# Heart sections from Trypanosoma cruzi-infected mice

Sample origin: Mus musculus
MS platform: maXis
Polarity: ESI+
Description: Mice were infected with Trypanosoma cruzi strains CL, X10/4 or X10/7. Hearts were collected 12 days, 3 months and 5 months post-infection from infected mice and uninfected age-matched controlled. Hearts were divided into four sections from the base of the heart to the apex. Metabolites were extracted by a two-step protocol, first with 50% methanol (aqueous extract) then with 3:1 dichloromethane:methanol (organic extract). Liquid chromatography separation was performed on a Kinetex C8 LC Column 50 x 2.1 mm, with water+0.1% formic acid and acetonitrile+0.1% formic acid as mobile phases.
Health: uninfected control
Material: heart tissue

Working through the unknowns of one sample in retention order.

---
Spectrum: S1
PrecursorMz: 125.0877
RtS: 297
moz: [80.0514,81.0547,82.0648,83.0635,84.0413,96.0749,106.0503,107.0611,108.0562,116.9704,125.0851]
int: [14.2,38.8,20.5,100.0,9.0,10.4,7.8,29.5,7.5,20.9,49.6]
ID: Unknown.

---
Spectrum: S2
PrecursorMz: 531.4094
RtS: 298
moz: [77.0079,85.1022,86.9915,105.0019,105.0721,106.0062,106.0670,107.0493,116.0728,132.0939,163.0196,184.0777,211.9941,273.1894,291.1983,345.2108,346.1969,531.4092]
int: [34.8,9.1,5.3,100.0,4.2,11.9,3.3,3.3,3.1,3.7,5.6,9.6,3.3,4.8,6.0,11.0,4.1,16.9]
ann: [null,"C6H13+","C3H3OS+","C3H5O2S+","C8H9+",null,null,null,null,null,null,null,null,null,"C18H27O3+","C18H33O4S+",null,"C30H59O5S+ (precursor)"]
ID: Ion C30H59O5S+, likely [M+H]+ of C30H58O5S; structure open. Estimated probability 0.79.
Candidates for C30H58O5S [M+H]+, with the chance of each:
- Didodecyl 3,3'-sulphinylbispropionate, CCCCCCCCCCCCOC(=O)CC[S+]([O-])CCC(=O)OCCCCCCCCCCCC, p=0.30
- none of these, p=0.70

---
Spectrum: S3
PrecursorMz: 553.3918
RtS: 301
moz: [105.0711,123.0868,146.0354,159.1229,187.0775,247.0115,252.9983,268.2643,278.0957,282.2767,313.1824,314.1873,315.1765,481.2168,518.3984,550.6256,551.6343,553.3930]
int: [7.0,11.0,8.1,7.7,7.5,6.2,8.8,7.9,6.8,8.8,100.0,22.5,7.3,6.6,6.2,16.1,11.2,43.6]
ann: ["C8H9+",null,null,"C9H19S+",null,null,null,null,null,null,"C15H30NaO3S+",null,null,null,null,null,null,"C30H58NaO5S+ (precursor)"]
ID: Tentative composition C30H58NaO5S+. This scan alone may not settle the call. Estimated probability 0.69.
Candidates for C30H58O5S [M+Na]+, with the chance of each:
- Didodecyl 3,3'-sulphinylbispropionate, CCCCCCCCCCCCOC(=O)CC[S+]([O-])CCC(=O)OCCCCCCCCCCCC, p=0.24
- none of these, p=0.76

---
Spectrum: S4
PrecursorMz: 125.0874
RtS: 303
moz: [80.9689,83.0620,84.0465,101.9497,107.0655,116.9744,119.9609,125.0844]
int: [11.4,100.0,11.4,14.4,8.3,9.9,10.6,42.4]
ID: By mass alone: 84.0465 C4H6NO+.

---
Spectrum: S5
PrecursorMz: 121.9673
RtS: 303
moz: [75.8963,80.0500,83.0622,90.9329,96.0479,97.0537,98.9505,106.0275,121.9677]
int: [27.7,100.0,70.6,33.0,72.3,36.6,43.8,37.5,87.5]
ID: Likely inorganic or metal-containing ion. This scan alone may not settle the call. Estimated probability 0.73.

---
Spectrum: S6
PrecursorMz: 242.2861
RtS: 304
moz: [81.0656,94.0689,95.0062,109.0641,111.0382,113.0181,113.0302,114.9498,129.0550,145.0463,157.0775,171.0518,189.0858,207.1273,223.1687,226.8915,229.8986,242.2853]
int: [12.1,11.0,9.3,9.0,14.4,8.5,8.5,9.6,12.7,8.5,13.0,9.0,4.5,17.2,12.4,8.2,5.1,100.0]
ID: Tentative composition C16H36N+. This scan alone may not settle the call.

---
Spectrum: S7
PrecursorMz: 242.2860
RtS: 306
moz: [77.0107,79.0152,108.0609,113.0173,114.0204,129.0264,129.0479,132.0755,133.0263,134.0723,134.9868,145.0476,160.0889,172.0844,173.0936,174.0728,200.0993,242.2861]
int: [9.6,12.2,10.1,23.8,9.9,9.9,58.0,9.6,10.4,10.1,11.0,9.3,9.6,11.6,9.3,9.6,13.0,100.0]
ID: Tentative composition C16H36N+. This scan alone may not settle the call. Much of the strong signal is not assigned to this ion.

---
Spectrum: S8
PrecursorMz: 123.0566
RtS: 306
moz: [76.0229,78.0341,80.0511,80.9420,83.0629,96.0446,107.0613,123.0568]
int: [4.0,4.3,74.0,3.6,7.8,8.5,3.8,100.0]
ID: Mass differences fit HNCO to 80.0511. By mass alone: 80.0511 C5H6N+.

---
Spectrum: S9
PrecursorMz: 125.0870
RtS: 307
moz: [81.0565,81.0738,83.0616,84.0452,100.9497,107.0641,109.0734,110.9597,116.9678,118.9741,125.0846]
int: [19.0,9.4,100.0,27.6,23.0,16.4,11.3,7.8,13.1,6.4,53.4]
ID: Not annotated.

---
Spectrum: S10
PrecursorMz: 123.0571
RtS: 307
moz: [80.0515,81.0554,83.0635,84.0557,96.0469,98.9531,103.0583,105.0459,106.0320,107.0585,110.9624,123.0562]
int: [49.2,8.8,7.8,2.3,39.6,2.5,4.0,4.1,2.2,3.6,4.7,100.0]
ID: Mass differences fit HCN to 96.0469, HNCO to 80.0515. By mass alone: 80.0515 C5H6N+.

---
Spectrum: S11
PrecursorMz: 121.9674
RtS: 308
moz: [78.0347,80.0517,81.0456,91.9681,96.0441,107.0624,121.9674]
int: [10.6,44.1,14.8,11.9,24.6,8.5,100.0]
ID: Likely inorganic or metal-containing ion. This scan alone may not settle the call. Estimated probability 0.64.

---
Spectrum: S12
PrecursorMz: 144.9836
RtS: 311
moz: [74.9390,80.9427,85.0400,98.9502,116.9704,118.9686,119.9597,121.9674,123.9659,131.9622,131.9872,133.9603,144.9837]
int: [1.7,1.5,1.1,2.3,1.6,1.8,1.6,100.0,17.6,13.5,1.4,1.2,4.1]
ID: Likely inorganic or metal-containing ion. Estimated probability 0.80.

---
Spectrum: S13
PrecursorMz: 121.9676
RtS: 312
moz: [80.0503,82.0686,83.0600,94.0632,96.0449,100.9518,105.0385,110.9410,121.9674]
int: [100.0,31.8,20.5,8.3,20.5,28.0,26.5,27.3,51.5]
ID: Likely inorganic or metal-containing ion. This scan alone may not settle the call. Estimated probability 0.52.

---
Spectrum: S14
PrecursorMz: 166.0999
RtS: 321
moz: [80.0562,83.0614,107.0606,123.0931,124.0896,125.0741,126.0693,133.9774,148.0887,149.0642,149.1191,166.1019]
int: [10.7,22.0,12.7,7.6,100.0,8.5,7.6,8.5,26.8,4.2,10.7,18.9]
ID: Ion C8H12N3O+, likely [M+H]+ of C8H11N3O; structure open.

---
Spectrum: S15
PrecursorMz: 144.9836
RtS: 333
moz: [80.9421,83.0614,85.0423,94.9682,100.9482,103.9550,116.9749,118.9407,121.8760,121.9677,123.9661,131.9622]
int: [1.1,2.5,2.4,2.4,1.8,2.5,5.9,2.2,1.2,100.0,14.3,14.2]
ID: Likely inorganic or metal-containing ion. Estimated probability 0.80.

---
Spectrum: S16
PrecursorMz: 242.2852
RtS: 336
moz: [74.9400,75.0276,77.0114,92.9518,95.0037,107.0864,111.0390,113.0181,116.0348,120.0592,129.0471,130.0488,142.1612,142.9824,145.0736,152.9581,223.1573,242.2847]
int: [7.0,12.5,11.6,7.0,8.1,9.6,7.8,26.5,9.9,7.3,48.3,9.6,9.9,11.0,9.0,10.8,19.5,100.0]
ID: Tentative composition C16H36N+. This scan alone may not settle the call.

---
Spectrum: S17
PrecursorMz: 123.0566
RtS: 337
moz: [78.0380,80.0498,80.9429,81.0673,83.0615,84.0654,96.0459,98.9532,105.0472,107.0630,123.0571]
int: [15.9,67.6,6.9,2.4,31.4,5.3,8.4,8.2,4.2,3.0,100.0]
ann: [null,"C5H6N+",null,null,null,null,"C5H6NO+",null,null,null,"C6H7N2O+ (precursor)"]
ID: [M+H]+ of C6H6N2O; best candidate, uncertain: Nicotinamide, NC(=O)c1cccnc1. Likely class: Pyridines and derivatives. This scan alone may not settle the call. Estimated probability 0.58.
Candidates, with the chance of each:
- Nicotinamide, NC(=O)c1cccnc1 as [M+H]+, p=0.58
- Isonicotinamide, NC(=O)c1ccncc1 as [M+H]+, p=0.11
- pyridin-1-ium-1-carboxamide, NC(=O)[n+]1ccccc1 as [M+H]+, p=0.03
- none of these, p=0.28

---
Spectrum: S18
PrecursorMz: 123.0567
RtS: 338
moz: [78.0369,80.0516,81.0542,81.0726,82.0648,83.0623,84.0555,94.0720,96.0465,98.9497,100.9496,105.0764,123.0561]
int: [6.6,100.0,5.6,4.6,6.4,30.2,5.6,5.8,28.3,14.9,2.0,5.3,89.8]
ann: [null,"C5H6N+",null,null,null,null,null,null,"C5H6NO+",null,null,null,"C6H7N2O+ (precursor)"]
ID: Ion C6H7N2O+, likely [M+H]+ of C6H6N2O; structure open. This scan alone may not settle the call. Estimated probability 0.82.
Candidates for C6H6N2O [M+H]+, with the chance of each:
- Nicotinamide, NC(=O)c1cccnc1, p=0.27
- Isonicotinamide, NC(=O)c1ccncc1, p=0.06
- 4H-pyrrolo[1,2-e][1,2,5]oxadiazine, C1=NOc2cccn2C1, p=0.04
- none of these, p=0.63

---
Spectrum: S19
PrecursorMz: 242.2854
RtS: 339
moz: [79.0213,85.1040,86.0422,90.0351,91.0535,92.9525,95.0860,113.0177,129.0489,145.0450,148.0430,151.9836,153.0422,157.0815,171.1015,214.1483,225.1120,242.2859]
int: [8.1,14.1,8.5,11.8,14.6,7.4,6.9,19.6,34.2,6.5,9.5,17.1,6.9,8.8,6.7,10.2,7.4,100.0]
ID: Tentative composition C16H36N+. This scan alone may not settle the call.

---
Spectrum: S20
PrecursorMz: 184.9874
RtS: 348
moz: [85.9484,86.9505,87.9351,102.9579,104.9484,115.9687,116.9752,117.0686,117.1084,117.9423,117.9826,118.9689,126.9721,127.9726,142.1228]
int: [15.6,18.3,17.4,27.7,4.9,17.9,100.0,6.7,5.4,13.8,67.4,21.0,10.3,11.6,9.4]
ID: Likely inorganic or metal-containing ion. This scan alone may not settle the call. Estimated probability 0.61.

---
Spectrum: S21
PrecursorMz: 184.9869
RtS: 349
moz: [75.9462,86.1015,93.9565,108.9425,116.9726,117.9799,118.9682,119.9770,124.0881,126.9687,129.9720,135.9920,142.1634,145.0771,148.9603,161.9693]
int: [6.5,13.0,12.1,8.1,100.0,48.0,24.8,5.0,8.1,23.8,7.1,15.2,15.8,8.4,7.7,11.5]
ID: Likely inorganic or metal-containing ion. Estimated probability 0.80.

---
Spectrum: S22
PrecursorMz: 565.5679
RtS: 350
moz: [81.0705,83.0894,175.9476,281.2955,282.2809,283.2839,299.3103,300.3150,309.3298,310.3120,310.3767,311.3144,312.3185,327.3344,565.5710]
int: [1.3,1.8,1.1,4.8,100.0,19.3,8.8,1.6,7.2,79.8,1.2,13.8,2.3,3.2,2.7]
ann: [null,null,null,null,"C18H36NO+",null,"C18H39N2O+",null,"C20H41N2+","C20H40NO+",null,null,null,null,"C36H73N2O2+ (precursor)"]
ID: Likely N-[2-(hexadecanoylamino)ethyl]octadecanamide, CCCCCCCCCCCCCCCCCC(=O)NCCNC(=O)CCCCCCCCCCCCCCC or a close isomer (C36H72N2O2, [M+H]+). Likely class: Fatty Acyls. Estimated probability 0.73.
Candidates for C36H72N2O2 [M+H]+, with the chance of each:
- N-[2-(hexadecanoylamino)ethyl]octadecanamide, CCCCCCCCCCCCCCCCCC(=O)NCCNC(=O)CCCCCCCCCCCCCCC, p=0.73
- none of these, p=0.27

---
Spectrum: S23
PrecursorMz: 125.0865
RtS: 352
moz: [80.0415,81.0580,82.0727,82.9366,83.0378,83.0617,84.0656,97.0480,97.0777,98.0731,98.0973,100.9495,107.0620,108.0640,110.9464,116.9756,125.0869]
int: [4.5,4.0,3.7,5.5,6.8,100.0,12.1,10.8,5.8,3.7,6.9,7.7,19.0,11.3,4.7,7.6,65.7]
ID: No annotation.

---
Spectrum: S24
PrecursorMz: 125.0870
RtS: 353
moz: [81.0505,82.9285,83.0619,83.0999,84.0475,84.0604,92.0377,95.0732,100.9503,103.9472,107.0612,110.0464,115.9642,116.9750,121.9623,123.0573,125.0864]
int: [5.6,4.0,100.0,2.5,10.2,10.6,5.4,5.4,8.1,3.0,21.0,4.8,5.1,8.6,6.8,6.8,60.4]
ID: Unknown.

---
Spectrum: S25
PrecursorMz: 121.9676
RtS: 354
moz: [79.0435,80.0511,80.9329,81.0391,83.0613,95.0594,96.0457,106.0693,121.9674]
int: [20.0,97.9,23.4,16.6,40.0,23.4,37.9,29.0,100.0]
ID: Unknown.
